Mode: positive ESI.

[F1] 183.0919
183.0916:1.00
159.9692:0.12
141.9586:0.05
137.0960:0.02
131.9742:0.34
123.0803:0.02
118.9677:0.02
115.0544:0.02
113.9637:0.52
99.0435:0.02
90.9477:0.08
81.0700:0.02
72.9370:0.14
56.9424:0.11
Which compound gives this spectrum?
Reads as inorganic or metal-containing ion. Confidence 0.80. tR 3.9 min.

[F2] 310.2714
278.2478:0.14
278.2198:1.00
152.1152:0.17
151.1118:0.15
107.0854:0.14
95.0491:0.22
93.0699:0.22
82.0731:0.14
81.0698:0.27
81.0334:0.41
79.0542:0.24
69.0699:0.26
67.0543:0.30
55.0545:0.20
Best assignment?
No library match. No formula scored well. Low-mass fragments fit 107.0854 C8H11+, 95.0491 C6H7O+, 93.0699 C7H9+, 81.0698 C6H9+, 81.0334 C5H5O+, 79.0542 C6H7+, 69.0699 C5H9+, 67.0543 C5H7+, 55.0545 C4H7+. tR 8.3 min.

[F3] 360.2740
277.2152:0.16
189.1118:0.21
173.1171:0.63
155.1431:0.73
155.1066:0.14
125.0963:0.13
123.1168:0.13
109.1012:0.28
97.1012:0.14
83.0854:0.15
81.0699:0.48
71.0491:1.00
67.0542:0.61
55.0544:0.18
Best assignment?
Likely formula C19H34O5 ([M+NH4]+, ion C19H38NO5+). Confidence 0.77. tR 6.1 min.
Annotated peaks: m/z 55.0544 C4H7+; m/z 67.0542 C5H7+; m/z 71.0491 C4H7O+; m/z 81.0699 C6H9+; m/z 83.0854 C6H11+; m/z 97.1012 C7H13+; m/z 109.1012 C8H13+; m/z 123.1168 C9H15+; m/z 125.0963 C8H13O+; m/z 155.1066 C9H15O2+; m/z 155.1431 C10H19O+; m/z 173.1171 C9H17O3+ (C10H21NO2 lost); m/z 189.1118 C9H17O4+ (C10H21NO lost); m/z 277.2152 C18H29O2+ (CH9NO3 lost)

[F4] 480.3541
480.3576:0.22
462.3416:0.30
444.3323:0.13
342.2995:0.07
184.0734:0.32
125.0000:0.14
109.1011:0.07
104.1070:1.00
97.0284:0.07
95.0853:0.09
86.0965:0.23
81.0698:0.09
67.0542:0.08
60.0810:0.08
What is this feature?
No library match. No formula scored well. Precursor loses 2 H2O to 444.3323. Low-mass fragments fit 109.1011 C8H13+, 104.1070 C5H14NO+, 97.0284 C5H5O2+, 95.0853 C7H11+, 86.0965 C5H12N+, 81.0698 C6H9+, 67.0542 C5H7+, 60.0810 C3H10N+. tR 5.4 min.

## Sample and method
Organism or sample type: Mus musculus
Acquired on: Q Exactive
Sample: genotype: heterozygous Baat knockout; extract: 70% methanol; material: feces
Data set: BAAT knockout mouse metabolome
Keywords: Mouse, bile acid, BAAT
